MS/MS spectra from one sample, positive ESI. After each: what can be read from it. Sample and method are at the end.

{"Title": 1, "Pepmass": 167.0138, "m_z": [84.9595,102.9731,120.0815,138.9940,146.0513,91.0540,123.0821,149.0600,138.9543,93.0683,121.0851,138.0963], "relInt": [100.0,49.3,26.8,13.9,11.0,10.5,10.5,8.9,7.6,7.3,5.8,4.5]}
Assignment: Reads as calcium adduct ion (CaC5H7N2O2+). A better scan would help confirm this. (p = 0.74). Retention 1.2 min.

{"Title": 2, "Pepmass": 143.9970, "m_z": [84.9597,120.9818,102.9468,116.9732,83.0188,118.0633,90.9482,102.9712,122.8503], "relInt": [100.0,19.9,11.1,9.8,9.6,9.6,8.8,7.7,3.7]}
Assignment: Reads as inorganic or metal-containing ion. (p = 0.80). Retention 1.3 min.

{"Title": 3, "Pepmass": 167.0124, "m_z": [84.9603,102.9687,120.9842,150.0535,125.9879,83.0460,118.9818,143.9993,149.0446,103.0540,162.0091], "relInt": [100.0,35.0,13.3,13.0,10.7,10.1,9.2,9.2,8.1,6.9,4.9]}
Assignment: Reads as calcium adduct ion (CaC5H7N2O2+). (p = 0.83). Retention 1.8 min.

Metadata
Species: Mus musculus
MS platform: maXis
Health: uninfected control
Material: heart tissue
Dataset: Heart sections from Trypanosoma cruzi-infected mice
